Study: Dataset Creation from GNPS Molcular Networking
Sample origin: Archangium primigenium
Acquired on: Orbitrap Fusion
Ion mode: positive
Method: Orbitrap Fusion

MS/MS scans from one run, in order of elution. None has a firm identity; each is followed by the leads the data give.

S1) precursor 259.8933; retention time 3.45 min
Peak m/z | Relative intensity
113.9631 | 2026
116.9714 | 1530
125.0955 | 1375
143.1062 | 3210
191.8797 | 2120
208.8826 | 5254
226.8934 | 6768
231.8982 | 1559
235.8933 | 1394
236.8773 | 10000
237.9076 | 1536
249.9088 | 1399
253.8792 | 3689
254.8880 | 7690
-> Reads as inorganic or metal-containing ion.

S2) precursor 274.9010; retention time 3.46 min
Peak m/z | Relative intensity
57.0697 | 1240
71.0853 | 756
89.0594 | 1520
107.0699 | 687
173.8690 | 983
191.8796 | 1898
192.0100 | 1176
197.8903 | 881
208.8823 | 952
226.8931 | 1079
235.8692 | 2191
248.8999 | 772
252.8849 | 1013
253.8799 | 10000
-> Fragments with one fitting formula: 71.0853 C5H11+, 57.0697 C4H9+. No confident formula. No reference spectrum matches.

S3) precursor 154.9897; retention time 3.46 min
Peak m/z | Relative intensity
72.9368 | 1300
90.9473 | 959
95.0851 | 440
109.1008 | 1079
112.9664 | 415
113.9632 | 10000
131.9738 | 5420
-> Reads as inorganic or metal-containing ion.

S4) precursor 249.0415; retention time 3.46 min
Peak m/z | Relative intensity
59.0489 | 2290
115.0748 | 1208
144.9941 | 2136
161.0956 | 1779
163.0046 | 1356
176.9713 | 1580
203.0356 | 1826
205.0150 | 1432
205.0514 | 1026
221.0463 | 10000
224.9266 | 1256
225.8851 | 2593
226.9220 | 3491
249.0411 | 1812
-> Losses from the precursor: CO to 221.0463, CO2 to 205.0514, CH2O2 to 203.0356. Fragments with one fitting formula: 115.0748 C6H11O2+, 59.0489 C3H7O+. No confident formula. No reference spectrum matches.

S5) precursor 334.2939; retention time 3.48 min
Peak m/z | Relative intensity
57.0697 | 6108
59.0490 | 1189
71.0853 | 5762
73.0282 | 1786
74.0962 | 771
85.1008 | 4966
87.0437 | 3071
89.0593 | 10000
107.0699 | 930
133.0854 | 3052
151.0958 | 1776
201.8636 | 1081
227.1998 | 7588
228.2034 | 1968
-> Tentative composition C18H40NO4+.
Peak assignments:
  151.0958 C6H15O4+
  107.0699 C4H11O3+
  87.0437 C4H7O2+
  85.1008 C6H13+
  73.0282 C3H5O2+
  71.0853 C5H11+
  59.0490 C3H7O+
  57.0697 C4H9+
Ranked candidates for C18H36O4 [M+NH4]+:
  2-[2-(2-dodec-1-enoxyethoxy)ethoxy]ethanol, CCCCCCCCCCC=COCCOCCOCCO, p=0.25
  something else, p=0.75

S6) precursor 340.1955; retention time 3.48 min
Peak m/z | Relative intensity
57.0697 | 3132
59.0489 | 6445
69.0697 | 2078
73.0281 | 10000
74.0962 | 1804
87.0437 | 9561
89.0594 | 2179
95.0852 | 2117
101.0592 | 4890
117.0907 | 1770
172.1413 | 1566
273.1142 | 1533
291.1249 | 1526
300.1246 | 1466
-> C14H30NO8+; most likely C14H26O8 as [M+NH4]+. No structure assigned.
Peak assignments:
  117.0907 C6H13O2+
  101.0592 C5H9O2+
  95.0852 C7H11+
  89.0594 C4H9O2+
  87.0437 C4H7O2+
  73.0281 C3H5O2+
  69.0697 C5H9+
  59.0489 C3H7O+
  57.0697 C4H9+

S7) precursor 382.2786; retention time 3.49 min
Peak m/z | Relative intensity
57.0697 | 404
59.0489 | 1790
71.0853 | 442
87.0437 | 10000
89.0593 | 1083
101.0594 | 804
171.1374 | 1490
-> C18H40NO7+; most likely C18H36O7 as [M+NH4]+. No structure assigned.
Peak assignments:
  171.1374 C10H19O2+
  101.0594 C5H9O2+
  89.0593 C4H9O2+
  87.0437 C4H7O2+
  71.0853 C5H11+
  59.0489 C3H7O+
  57.0697 C4H9+

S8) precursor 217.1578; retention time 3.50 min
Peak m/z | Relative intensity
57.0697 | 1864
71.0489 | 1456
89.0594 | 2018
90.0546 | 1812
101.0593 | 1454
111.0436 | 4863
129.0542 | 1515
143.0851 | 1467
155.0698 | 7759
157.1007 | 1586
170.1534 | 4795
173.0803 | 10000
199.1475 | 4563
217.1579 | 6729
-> Tentative composition C15H21O+. Some main peaks are unassigned, so the spectrum may be mixed.

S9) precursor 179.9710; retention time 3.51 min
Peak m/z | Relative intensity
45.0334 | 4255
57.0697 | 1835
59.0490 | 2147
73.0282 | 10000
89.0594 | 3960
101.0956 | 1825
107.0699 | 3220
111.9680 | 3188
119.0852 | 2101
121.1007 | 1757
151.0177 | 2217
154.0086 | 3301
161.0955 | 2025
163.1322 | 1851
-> No confident formula. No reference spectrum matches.

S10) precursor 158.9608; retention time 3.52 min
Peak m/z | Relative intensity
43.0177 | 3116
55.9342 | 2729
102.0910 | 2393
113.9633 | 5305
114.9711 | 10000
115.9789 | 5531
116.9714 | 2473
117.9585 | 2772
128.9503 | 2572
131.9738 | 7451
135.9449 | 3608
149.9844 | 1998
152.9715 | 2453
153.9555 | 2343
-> Probably not a sample metabolite as such: iron adduct ion, FeC3H5NO3+.

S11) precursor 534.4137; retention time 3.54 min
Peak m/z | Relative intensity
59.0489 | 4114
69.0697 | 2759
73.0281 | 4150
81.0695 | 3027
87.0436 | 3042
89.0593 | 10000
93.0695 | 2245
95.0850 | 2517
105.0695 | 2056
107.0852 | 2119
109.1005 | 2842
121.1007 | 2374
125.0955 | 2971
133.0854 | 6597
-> Tentative composition C32H56NO5+.
Peak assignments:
  125.0955 C8H13O+
  121.1007 C9H13+
  109.1005 C8H13+
  107.0852 C8H11+
  105.0695 C8H9+
  95.0850 C7H11+
  93.0695 C7H9+
  87.0436 C4H7O2+
  81.0695 C6H9+
  73.0281 C3H5O2+
  69.0697 C5H9+
  59.0489 C3H7O+

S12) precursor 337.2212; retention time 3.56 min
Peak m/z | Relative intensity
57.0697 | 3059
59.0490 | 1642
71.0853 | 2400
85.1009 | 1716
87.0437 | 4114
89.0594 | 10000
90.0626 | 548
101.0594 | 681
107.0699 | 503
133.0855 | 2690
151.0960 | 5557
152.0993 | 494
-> C16H33O7+; most likely C16H32O7 as [M+H]+. No structure assigned.
Peak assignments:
  151.0960 C6H15O4+
  133.0855 C6H13O3+
  107.0699 C4H11O3+
  101.0594 C5H9O2+
  89.0594 C4H9O2+
  87.0437 C4H7O2+
  85.1009 C6H13+
  71.0853 C5H11+
  59.0490 C3H7O+
  57.0697 C4H9+

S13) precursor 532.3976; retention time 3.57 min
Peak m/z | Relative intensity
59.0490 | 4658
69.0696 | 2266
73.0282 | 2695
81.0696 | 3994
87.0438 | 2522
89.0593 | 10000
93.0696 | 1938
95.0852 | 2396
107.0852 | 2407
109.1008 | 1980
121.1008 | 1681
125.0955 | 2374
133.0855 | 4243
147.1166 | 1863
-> Tentative composition C32H54NO5+.
Peak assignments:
  147.1166 C11H15+
  125.0955 C8H13O+
  121.1008 C9H13+
  109.1008 C8H13+
  107.0852 C8H11+
  95.0852 C7H11+
  93.0696 C7H9+
  87.0438 C4H7O2+
  81.0696 C6H9+
  73.0282 C3H5O2+
  69.0696 C5H9+
  59.0490 C3H7O+

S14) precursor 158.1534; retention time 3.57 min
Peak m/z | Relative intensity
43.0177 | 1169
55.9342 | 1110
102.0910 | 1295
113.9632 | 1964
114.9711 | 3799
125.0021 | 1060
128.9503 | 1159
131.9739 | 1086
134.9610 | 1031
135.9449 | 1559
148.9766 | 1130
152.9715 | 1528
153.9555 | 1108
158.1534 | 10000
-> C9H20NO+; most likely C9H19NO as [M+H]+. No structure assigned. Some main peaks are unassigned, so the spectrum may be mixed.

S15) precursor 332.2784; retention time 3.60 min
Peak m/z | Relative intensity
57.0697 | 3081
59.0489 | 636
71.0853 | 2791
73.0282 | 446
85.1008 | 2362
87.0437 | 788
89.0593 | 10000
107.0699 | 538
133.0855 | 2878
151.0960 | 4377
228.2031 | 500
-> Tentative composition C18H38NO4+. Another ion of the same compound would help confirm this.
Peak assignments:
  151.0960 C6H15O4+
  107.0699 C4H11O3+
  87.0437 C4H7O2+
  85.1008 C6H13+
  73.0282 C3H5O2+
  71.0853 C5H11+
  59.0489 C3H7O+
  57.0697 C4H9+

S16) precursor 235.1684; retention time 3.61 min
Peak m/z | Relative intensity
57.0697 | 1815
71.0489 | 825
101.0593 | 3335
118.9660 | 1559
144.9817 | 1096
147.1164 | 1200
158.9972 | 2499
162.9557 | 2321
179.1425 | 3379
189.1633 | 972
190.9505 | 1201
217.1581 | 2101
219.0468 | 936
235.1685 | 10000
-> C15H23O2+; most likely C15H22O2 as [M+H]+. No structure assigned.
Peak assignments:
  235.1685 C15H23O2+ (precursor)
  217.1581 C15H21O+ (H2O lost)
  189.1633 C14H21+ (CH2O2 lost)
  179.1425 C12H19O+ (C3H4O lost)
  147.1164 C11H15+ (C4H8O2 lost)
  101.0593 C5H9O2+
  71.0489 C4H7O+
  57.0697 C4H9+

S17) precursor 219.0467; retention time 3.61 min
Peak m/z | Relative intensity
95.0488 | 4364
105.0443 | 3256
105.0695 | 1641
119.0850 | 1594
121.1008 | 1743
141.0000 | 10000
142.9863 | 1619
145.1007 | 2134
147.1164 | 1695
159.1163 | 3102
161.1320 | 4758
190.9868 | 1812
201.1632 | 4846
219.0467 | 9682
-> [M+H]+ of C12H10O2S: Diphenylsulfone, O=S(=O)(c1ccccc1)c1ccccc1.

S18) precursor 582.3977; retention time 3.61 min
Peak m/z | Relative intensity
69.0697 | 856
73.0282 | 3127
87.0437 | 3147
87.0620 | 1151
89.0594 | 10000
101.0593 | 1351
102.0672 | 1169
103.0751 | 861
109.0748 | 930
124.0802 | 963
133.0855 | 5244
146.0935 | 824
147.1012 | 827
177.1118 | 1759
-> Tentative formulas, best first: C32H56NO8+ (score 0.73, explains 84%). If C32H56NO8+: main product ions: 147.1012 C7H15O3+, 103.0751 C5H11O2+, 101.0593 C5H9O2+, 87.0437 C4H7O2+, 73.0282 C3H5O2+, 69.0697 C5H9+. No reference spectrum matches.

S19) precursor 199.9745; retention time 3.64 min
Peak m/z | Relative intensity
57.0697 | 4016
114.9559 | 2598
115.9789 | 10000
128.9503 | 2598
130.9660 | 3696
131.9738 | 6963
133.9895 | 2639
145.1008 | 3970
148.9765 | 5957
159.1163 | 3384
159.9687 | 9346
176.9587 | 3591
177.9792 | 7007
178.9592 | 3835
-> Reads as inorganic or metal-containing ion.

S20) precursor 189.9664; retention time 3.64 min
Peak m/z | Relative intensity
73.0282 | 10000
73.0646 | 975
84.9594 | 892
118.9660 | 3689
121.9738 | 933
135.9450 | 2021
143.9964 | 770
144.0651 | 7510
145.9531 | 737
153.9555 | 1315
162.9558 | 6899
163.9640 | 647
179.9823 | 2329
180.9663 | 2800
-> Reads as inorganic or metal-containing ion.

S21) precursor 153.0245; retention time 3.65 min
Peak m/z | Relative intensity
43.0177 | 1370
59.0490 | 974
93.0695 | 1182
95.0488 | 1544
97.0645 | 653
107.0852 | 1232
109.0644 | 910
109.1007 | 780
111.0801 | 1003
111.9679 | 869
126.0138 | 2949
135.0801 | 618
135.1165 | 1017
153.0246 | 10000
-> Losses from the precursor: HCN to 126.0138. No confident formula. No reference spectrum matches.

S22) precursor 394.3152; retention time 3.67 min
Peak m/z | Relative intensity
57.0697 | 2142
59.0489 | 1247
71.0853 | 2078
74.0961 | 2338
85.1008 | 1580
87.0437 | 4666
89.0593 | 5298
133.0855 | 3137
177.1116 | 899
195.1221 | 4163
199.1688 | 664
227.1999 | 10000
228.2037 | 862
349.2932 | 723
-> Tentative composition C20H44NO6+.
Peak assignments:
  349.2932 C19H41O5+ (CH3NO lost)
  199.1688 C12H23O2+
  195.1221 C8H19O5+
  177.1116 C8H17O4+
  133.0855 C6H13O3+
  89.0593 C4H9O2+
  87.0437 C4H7O2+
  85.1008 C6H13+
  71.0853 C5H11+
  59.0489 C3H7O+
  57.0697 C4H9+

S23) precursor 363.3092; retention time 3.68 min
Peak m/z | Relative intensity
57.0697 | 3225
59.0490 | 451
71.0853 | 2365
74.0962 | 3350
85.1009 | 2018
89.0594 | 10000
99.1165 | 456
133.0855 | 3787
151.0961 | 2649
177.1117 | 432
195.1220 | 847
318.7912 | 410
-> [M+H]+ of C20H42O5; a weak lead is 2-[2-[2-[2-(5-methylundecoxy)ethoxy]ethoxy]ethoxy]ethanol, CCCCCCC(C)CCCCOCCOCCOCCOCCO or something close to it. Class: Organooxygen compounds.
Peak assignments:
  195.1220 C8H19O5+
  151.0961 C6H15O4+
  99.1165 C7H15+
  85.1009 C6H13+
  71.0853 C5H11+
  59.0490 C3H7O+
  57.0697 C4H9+
Ranked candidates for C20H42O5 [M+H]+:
  3,6,9,12-Tetraoxatetracosan-1-ol, CCCCCCCCCCCCOCCOCCOCCOCCO, p=0.30
  2-[2-[2-[2-(3-methylundecoxy)ethoxy]ethoxy]ethoxy]ethanol, CCCCCCCCC(C)CCOCCOCCOCCOCCO, p=0.07
  2-[2-[2-[2-(5-methylundecoxy)ethoxy]ethoxy]ethoxy]ethanol, CCCCCCC(C)CCCCOCCOCCOCCOCCO, p=0.06
  2-[2-[2-[2-(4-methylundecoxy)ethoxy]ethoxy]ethoxy]ethanol, CCCCCCCC(C)CCCOCCOCCOCCOCCO, p=0.03
  something else, p=0.54

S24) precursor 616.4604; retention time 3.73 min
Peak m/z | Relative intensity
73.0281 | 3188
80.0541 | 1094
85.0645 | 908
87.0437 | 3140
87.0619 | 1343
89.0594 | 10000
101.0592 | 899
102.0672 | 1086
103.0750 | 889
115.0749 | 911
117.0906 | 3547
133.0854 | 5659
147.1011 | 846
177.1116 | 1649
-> C30H66NO11+; most likely C30H62O11 as [M+NH4]+. No structure assigned.
Peak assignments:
  177.1116 C8H17O4+
  147.1011 C7H15O3+
  133.0854 C6H13O3+
  117.0906 C6H13O2+
  115.0749 C6H11O2+
  103.0750 C5H11O2+
  101.0592 C5H9O2+
  89.0594 C4H9O2+
  87.0437 C4H7O2+
  85.0645 C5H9O+
  73.0281 C3H5O2+

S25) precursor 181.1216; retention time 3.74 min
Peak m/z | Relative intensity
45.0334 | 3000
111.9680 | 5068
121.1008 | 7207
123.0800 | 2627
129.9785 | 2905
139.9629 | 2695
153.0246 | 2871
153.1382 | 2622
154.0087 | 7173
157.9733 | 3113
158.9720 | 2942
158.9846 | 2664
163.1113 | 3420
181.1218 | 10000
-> C11H17O2+; most likely C11H16O2 as [M+H]+. No structure assigned.

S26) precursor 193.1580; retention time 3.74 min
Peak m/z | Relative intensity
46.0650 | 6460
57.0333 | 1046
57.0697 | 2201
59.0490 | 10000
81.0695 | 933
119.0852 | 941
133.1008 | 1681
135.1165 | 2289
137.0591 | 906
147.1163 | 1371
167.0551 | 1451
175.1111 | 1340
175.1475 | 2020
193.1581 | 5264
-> C13H21O+; most likely C13H20O as [M+H]+. No structure assigned.
Peak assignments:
  193.1581 C13H21O+ (precursor)
  175.1475 C13H19+ (H2O lost)
  147.1163 C11H15+ (C2H6O lost)
  135.1165 C10H15+ (C3H6O lost)
  133.1008 C10H13+ (C3H8O lost)
  119.0852 C9H11+ (C4H10O lost)
  81.0695 C6H9+
  59.0490 C3H7O+
  57.0697 C4H9+
  57.0333 C3H5O+

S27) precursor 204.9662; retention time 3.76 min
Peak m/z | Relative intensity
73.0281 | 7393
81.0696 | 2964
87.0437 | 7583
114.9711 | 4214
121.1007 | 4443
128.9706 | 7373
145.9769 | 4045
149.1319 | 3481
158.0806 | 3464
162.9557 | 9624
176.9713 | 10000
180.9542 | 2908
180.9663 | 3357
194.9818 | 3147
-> Losses from the precursor: CO to 176.9713, C2H2O to 162.9557. No confident formula. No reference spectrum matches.

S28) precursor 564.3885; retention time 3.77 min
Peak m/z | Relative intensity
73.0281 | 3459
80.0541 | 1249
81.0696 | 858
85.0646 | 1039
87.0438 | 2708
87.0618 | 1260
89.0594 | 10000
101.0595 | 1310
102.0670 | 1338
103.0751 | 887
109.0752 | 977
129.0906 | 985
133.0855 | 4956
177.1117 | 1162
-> Fragments with one fitting formula: 133.0855 C6H13O3+, 129.0906 C7H13O2+, 109.0752 C6H9N2+, 103.0751 C5H11O2+, 101.0595 C5H9O2+, 89.0594 C4H9O2+, 87.0438 C4H7O2+, 85.0646 C5H9O+, 81.0696 C6H9+, 73.0281 C3H5O2+. Commonly read as 133.0855 (polyethylene glycol unit), 89.0594 (polyethylene glycol unit), though other structures fit. Tentative formulas, best first: C32H54NO7+ (score 0.27, explains 87%). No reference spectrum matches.

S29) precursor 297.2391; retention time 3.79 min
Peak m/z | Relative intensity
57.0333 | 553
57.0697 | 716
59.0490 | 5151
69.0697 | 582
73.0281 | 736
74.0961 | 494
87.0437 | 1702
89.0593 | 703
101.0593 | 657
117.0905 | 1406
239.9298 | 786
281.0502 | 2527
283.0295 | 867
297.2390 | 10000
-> C16H34NaO3+; most likely C16H34O3 as [M+Na]+. No structure assigned. Another ion of the same compound would help confirm this.
Peak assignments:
  297.2390 C16H34NaO3+ (precursor)
  117.0905 C6H13O2+
  101.0593 C5H9O2+
  87.0437 C4H7O2+
  73.0281 C3H5O2+
  69.0697 C5H9+
  59.0490 C3H7O+
  57.0697 C4H9+
  57.0333 C3H5O+
